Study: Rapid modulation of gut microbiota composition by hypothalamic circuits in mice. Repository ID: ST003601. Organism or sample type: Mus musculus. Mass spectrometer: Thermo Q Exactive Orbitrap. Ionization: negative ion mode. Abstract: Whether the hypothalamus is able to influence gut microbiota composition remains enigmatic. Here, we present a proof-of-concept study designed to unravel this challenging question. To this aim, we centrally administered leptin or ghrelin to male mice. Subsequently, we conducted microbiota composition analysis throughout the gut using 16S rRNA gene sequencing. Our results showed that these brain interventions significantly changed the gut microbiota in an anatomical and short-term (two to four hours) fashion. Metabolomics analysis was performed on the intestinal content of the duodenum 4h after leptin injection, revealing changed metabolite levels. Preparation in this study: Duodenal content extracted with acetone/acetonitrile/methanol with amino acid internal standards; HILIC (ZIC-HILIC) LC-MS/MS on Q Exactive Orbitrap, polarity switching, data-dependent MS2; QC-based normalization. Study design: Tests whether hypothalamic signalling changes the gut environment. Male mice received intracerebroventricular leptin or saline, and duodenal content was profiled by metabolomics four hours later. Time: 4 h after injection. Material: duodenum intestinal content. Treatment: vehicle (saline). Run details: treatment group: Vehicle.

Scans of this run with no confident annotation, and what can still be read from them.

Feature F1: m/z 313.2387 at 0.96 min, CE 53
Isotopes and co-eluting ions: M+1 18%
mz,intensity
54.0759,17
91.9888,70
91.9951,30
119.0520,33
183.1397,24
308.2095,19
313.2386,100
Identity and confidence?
Tentative composition C18H33O4-. This ion alone may not settle the call. Much of the strong signal is not assigned to this ion.

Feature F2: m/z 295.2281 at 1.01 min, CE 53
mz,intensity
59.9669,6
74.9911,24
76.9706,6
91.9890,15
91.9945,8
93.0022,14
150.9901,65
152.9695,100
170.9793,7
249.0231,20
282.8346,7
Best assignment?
Tentative composition C18H31O3-. This ion alone may not settle the call. Much of the strong signal is not assigned to this ion. The spectrum may be mixed.

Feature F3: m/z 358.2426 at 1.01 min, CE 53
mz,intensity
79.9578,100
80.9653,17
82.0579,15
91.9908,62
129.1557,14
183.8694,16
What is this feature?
Tentative formulas, best first: C19H36NO3S- (score 0.38, explains 66%).

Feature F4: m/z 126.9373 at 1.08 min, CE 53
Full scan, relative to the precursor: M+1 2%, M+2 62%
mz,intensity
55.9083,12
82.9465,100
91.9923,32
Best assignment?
Reads as inorganic or metal-containing ion. A better scan would help confirm this. Estimated probability 0.78.

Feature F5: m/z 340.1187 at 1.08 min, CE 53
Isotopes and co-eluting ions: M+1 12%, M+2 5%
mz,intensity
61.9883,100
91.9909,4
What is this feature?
Tentative formulas, best first: C19H18NO5- (score 0.86, explains 59%); C11H22N3O7S- (score 0.11, explains 66%).

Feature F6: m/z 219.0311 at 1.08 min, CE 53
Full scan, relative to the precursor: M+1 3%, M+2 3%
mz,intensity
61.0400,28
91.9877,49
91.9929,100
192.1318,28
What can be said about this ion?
Reads as inorganic or metal-containing ion. A better scan would help confirm this. Estimated probability 0.78.

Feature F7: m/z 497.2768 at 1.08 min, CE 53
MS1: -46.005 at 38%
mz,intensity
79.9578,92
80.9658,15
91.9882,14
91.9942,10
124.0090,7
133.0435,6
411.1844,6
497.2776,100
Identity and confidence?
Tentative composition C26H41O9-. This ion alone may not settle the call. Much of the strong signal is not assigned to this ion.

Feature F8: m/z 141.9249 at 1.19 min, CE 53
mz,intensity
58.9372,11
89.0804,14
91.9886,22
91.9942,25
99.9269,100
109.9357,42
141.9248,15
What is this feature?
Reads as inorganic or metal-containing ion. A better scan would help confirm this. Estimated probability 0.78.

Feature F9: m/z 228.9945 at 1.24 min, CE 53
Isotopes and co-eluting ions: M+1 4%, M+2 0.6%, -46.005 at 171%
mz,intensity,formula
68.9959,100,CF3-
112.9872,28,
182.9896,7,C3HF6O2- (CH2O2 lost)
What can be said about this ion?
Tentative composition C4H3F6O4-. Estimated probability 0.84.

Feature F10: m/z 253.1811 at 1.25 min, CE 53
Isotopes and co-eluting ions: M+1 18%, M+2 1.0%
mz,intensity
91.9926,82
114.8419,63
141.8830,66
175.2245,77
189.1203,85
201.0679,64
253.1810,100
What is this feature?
Tentative composition C15H25O3-. A better scan would help confirm this. Much of the strong signal is not assigned to this ion.

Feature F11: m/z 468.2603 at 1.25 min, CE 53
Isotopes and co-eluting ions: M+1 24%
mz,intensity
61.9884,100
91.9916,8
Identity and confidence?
Tentative composition C24H38NO8-. Estimated probability 0.68.

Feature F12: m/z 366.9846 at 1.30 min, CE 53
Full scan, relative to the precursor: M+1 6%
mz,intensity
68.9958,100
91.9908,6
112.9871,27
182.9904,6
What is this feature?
Tentative formulas, best first: C13H7ClF3O7- (score 0.15, explains 56%).

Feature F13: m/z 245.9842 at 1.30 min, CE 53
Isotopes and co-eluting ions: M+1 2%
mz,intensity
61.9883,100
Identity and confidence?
Tentative formulas, best first: C4H9NO7PS- (score 0.20, explains 70%).

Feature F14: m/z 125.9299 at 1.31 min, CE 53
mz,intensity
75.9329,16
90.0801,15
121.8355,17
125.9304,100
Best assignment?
Reads as inorganic or metal-containing ion. A better scan would help confirm this. Estimated probability 0.67.

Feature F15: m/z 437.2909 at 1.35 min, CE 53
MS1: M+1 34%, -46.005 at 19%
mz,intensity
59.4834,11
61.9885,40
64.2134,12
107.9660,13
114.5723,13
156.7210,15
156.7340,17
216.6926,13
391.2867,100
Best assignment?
The ion is C25H41O6-. Much of the strong signal is not assigned to this ion.
